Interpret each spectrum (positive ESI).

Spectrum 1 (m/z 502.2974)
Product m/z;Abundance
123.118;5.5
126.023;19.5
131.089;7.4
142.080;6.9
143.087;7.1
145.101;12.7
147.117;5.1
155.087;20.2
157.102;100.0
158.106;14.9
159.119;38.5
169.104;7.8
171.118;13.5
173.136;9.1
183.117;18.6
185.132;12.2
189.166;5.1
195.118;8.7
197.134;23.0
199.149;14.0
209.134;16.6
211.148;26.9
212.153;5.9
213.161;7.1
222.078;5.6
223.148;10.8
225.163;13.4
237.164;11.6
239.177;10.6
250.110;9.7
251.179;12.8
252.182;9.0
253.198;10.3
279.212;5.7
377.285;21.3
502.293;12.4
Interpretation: Low-mass fragments fit 157.102 C12H13+, 145.101 C11H13+. Candidate ion formulas, none certain: C29H44NO4S+, score 0.47. tR 4.4 min.

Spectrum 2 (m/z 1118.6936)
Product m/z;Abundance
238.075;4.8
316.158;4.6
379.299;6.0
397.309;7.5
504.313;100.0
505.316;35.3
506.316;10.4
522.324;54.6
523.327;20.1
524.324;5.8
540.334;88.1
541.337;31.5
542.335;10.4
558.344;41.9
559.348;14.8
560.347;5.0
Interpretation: Ion formula C52H104N5O16S2+; adduct and structure open. Another ion of the same compound would help confirm this. Some main peaks are unassigned, so the spectrum may be mixed. tR 4.6 min.

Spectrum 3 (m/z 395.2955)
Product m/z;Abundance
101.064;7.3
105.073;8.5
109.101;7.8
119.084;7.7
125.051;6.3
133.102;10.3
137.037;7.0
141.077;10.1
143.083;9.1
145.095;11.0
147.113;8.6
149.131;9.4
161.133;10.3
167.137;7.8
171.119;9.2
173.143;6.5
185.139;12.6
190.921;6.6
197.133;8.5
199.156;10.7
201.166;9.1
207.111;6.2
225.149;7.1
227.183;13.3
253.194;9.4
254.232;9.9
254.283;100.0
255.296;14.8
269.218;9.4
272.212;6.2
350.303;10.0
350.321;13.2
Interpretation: Low-mass fragments fit 161.133 C12H17+, 145.095 C6H13N2O2+. tR 6.1 min.

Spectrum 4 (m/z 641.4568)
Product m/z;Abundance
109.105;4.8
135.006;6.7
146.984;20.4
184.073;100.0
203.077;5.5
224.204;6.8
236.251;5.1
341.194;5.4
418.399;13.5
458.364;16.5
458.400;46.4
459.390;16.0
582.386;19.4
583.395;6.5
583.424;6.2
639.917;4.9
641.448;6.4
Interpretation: Ion formula probably C33H67N2NaO6P+. Another ion of the same compound would help confirm this. tR 6.9 min.
Peaks:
  m/z 146.984 C4H4O4P+
  m/z 418.399 C26H53NNaO+
  m/z 459.390 C27H52N2NaO2+
  m/z 582.386 C30H58NNaO6P+

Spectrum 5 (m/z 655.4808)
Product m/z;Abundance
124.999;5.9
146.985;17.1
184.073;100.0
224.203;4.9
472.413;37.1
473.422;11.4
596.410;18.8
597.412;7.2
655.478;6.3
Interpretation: Likely the lipid SM 31:4;O2 (C36H67N2O6P, [M+H]+). tR 7.1 min.
Peaks:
  m/z 146.985 C4H4O4P+
  m/z 184.073 C5H15NO4P+
  m/z 472.413 C31H54NO2+
  m/z 596.410 C33H59NO6P+
  m/z 655.478 C36H68N2O6P+ precursor

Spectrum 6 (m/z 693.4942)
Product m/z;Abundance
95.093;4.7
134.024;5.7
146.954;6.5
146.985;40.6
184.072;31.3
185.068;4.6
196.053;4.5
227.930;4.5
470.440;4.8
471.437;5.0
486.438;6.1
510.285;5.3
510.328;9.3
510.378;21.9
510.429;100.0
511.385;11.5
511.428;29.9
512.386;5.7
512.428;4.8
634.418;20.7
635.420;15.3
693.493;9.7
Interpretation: Likely the lipid SM 32:3;O2 (C37H71N2O6P, [M+Na]+). tR 7.4 min.
Peaks:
  m/z 134.024 C7H4NO2+
  m/z 146.985 C4H4O4P+
  m/z 510.328 C26H50NNaO5P+
  m/z 634.418 C34H62NNaO6P+
  m/z 635.420 C33H61N2NaO6P+
  m/z 693.493 C37H71N2NaO6P+ precursor

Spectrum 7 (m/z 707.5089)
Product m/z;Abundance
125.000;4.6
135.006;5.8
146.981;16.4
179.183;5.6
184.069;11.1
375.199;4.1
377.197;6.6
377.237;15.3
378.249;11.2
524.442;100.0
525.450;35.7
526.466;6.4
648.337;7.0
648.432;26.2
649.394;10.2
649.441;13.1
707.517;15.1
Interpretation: Likely the lipid SM 33:3;O2 (C38H73N2O6P, [M+Na]+). tR 7.6 min.
Peaks:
  m/z 135.006 C5H4NaO3+
  m/z 648.432 C35H64NNaO6P+

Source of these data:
Source given for the study: animalia
Mass spectrometer: maXis
Preparation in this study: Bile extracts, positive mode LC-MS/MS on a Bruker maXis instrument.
Material: bile
Method: positive mode LC-MS/MS, maXis
Study: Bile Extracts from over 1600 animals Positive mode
Tags: Bile Acids, Animals, Bile Salts
